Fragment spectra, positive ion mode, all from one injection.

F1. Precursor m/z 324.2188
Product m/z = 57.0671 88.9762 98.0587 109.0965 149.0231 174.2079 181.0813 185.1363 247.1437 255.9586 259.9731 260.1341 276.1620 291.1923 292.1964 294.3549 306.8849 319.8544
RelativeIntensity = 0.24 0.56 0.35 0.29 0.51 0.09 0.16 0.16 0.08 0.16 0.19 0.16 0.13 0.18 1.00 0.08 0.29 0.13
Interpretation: Ion formula probably C18H30NO4+. A better scan would help confirm this. Much of the strong signal is not assigned to this ion. Observed at 941 s.

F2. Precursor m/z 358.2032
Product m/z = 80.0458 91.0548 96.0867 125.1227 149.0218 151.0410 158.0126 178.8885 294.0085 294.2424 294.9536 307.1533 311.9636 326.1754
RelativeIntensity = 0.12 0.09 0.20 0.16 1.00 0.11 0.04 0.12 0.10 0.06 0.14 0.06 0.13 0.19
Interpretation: Ion formula probably C21H28NO4+. A better scan would help confirm this. Observed at 942 s.

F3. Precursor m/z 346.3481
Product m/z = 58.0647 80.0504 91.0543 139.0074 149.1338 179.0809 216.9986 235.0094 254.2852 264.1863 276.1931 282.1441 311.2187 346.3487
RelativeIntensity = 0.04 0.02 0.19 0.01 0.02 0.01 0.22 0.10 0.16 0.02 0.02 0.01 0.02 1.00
annotation = [C3H8N+] [C5H6N+] [C7H7+] - [C11H17+ (loss of C13H27N)] - - - [C17H36N+ (loss of C7H8)] - - - - [C24H44N+ (precursor)]
Interpretation: Composition C24H44N+; not identified further. Class: Benzene and substituted derivatives. Observed at 946 s.

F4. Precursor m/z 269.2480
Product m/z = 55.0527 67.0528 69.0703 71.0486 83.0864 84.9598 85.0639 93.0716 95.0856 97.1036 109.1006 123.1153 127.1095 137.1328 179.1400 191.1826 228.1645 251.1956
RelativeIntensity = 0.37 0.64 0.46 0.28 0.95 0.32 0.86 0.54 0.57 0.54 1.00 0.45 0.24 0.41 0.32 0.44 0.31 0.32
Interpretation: Composition C17H33O2+; not identified further. Observed at 946 s.

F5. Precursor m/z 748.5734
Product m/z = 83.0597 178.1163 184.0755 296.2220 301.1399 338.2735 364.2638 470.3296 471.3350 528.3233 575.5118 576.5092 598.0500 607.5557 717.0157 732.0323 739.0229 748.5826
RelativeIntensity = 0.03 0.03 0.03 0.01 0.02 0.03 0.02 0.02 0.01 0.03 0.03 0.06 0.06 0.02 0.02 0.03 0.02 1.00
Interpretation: Mass differences fit C2H8NO4P to 607.5557. Observed at 952 s.

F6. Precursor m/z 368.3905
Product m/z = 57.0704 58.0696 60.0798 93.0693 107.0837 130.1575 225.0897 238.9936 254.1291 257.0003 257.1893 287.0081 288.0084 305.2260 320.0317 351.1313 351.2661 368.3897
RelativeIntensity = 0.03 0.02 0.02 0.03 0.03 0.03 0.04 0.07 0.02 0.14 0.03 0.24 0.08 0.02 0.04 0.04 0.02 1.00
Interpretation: No confident match or formula. Observed at 953 s.

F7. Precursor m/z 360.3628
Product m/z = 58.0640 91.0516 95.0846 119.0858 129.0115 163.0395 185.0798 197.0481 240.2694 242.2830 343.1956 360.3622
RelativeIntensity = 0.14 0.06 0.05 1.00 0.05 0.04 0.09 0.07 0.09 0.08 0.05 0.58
annotation = - - - [C9H11+] - - - - [C16H34N+ (loss of C9H12)] - - [C25H46N+ (precursor)]
Interpretation: Composition C25H46N+; not identified further. A better scan would help confirm this. Observed at 955 s.

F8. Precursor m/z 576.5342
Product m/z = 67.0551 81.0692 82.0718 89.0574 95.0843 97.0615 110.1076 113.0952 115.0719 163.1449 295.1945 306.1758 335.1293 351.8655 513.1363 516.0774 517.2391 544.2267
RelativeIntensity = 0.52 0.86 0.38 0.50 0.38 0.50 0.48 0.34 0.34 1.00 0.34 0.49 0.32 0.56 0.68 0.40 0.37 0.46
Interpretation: No annotation. Observed at 955 s.

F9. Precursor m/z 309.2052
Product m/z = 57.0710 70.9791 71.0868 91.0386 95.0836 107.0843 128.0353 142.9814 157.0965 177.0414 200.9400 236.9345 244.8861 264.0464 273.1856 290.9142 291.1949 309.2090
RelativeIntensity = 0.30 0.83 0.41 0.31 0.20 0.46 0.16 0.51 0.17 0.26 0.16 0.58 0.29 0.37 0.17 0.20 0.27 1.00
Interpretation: Mass differences fit H2O to 291.1949. Observed at 955 s.

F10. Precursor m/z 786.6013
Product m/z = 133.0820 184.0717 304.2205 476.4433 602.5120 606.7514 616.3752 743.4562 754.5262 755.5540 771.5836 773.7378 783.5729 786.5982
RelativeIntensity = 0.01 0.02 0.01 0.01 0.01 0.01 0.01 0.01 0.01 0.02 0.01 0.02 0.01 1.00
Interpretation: Ion formula probably C44H85NO8P+. Observed at 958 s.

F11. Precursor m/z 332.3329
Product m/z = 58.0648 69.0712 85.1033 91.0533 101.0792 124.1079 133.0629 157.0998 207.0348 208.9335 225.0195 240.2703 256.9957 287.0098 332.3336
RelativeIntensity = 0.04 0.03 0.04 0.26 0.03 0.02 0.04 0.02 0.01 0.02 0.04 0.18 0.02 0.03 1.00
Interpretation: Likely Benzyl-dimethyl-tetradecylammonium, CCCCCCCCCCCCCC[N+](C)(C)Cc1ccccc1 or a close isomer (C23H42N, [M]+). Observed at 961 s.

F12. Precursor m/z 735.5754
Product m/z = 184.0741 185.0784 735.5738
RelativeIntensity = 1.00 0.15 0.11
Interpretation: Tentative formulas, best first: C42H80NaO8+ (score 0.09, explains 80%). Observed at 962 s.

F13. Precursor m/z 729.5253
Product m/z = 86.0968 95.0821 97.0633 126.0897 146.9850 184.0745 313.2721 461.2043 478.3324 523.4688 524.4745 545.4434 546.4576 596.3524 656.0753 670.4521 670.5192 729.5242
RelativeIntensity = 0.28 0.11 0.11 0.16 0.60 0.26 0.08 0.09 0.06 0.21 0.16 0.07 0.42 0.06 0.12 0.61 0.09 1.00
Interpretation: Ion formula probably C38H76NNaO8P+. What was isolated is the M+1 isotope of that ion. Observed at 964 s.

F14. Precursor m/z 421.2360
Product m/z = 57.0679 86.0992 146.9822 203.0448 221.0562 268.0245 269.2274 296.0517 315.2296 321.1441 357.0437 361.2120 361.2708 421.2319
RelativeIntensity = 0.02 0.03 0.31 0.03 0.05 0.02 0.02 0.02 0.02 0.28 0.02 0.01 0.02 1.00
annotation = - - [C2H5NaO4P+] [C6H13NaO4P+] [C6H15NaO5P+] - - - - [C12H27NaO6P+ (loss of C6H12O)] - [C16H35NaO5P+ (loss of C2H4O2)] - [C18H39NaO7P+ (precursor)]
Interpretation: Tentatively Tri(butoxyethyl)phosphate, CCCCOCCOP(=O)(OCCOCCCC)OCCOCCCC (C18H39O7P, [M+Na]+). A better scan would help confirm this. Observed at 965 s.
Structure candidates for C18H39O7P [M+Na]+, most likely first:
  Tri(butoxyethyl)phosphate, CCCCOCCOP(=O)(OCCOCCCC)OCCOCCCC (0.63)
  other (0.37)

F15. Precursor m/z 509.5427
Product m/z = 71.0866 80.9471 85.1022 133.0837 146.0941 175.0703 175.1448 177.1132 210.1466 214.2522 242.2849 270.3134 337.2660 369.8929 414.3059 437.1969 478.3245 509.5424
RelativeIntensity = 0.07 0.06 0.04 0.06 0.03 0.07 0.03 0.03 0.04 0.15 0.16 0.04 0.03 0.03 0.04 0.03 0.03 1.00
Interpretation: Unknown. Observed at 966 s.

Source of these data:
Source: Mus musculus
Mass spectrometer: 6545 Q-TOF LC/MS
Health: ARDS
Material: bronchoalveolar lavage fluid
Extract: chloroform-methanol-water (1:3:1)
Treatment: ARDS, LPS
Latitude and longitude as deposited: 40.00 N, 83.02 W
Dataset: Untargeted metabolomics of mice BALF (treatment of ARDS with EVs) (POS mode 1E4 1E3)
